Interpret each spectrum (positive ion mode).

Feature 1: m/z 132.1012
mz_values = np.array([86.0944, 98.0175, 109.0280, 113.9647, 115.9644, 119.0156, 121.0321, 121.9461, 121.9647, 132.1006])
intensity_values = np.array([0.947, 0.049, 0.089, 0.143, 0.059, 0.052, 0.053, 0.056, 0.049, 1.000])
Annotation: Ion formula probably C6H14NO2+. This scan alone may not settle the call. tR 888 s.

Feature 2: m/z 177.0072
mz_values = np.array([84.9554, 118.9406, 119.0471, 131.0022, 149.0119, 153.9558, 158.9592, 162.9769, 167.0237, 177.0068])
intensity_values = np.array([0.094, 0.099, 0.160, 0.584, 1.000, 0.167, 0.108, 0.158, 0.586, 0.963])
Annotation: Reads as metal adduct ion. This scan alone may not settle the call. Confidence 0.95. tR 889 s.

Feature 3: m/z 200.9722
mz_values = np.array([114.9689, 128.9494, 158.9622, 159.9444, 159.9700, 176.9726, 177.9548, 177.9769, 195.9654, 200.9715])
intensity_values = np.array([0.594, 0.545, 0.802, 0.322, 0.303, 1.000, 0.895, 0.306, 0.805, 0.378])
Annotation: Reads as inorganic or metal-containing ion. Confidence 0.80. tR 889 s.

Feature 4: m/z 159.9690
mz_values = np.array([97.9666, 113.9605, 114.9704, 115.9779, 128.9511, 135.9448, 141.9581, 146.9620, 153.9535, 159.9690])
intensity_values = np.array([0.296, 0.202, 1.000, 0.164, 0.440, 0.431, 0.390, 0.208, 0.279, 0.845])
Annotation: Reads as inorganic or metal-containing ion. Confidence 0.80. tR 891 s.

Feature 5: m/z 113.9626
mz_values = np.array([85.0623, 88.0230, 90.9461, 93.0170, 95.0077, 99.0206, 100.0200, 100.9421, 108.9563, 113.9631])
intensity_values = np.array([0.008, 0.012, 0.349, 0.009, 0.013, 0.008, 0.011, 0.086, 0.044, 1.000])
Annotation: Reads as inorganic or metal-containing ion. This scan alone may not settle the call. Confidence 0.60. tR 893 s.

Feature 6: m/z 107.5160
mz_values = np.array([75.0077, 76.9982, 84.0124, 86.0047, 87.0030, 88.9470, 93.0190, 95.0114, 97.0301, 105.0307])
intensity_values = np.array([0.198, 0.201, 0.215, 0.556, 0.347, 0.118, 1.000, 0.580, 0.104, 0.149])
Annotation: No annotation. tR 893 s.

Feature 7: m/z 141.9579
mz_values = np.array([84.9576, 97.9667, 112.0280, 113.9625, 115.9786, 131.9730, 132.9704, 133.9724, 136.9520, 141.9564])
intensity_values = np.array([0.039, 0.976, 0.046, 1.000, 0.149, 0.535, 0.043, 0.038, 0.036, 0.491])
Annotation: Reads as inorganic or metal-containing ion. Confidence 0.80. tR 894 s.

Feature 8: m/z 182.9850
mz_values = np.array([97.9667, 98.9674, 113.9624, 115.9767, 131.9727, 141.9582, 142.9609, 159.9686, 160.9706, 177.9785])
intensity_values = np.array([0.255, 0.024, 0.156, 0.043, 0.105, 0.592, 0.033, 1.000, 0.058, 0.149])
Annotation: Reads as inorganic or metal-containing ion. Confidence 0.80. tR 896 s.

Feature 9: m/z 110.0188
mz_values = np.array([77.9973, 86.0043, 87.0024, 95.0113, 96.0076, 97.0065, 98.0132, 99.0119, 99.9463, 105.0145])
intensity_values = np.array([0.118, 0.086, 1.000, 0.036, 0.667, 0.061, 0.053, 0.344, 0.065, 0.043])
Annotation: Probably not a sample metabolite as such: magnesium adduct ion, MgC2H7O2Na+. Confidence 0.81. tR 896 s.

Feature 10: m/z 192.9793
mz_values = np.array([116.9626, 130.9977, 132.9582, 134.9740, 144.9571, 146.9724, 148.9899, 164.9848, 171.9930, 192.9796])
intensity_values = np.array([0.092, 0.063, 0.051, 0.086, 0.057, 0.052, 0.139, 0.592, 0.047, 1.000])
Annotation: Reads as inorganic or metal-containing ion. Confidence 0.65. tR 896 s.

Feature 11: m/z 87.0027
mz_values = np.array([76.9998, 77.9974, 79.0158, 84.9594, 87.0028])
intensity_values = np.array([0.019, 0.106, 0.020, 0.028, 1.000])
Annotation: Reads as inorganic or metal-containing ion. This scan alone may not settle the call. Confidence 0.78. tR 897 s.

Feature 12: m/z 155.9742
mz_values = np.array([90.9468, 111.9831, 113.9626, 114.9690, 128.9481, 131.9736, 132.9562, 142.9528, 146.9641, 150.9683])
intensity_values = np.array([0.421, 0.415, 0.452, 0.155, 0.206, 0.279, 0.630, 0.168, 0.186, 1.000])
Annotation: Reads as inorganic or metal-containing ion. Confidence 0.80. tR 897 s.

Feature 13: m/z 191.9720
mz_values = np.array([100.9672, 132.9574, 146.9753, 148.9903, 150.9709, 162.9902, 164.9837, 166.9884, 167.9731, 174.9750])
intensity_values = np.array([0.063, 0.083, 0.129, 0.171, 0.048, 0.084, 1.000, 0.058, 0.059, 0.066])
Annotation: Reads as inorganic or metal-containing ion. Confidence 0.80. tR 898 s.

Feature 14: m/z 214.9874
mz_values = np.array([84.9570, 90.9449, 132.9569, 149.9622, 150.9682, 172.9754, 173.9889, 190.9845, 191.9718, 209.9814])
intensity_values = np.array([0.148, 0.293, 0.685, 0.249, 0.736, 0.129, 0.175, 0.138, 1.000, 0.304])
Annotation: Reads as inorganic or metal-containing ion. Confidence 0.80. tR 899 s.

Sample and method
Organism or sample type: Mus musculus
Instrument: maXis
Genotype: Cd8a knockout
Material: feces
Extract: ethanol-water (9:1)
Health: NASH, obesity, CD8KO
Strain: C57Bl/6
Antibiotics: none
Method: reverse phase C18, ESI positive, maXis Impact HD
Treatment: high-fat diet
Time: 6 months
Title: Steatohepatitis progresses to cancer via immunosuppression of HCC directed CD8+ T cells
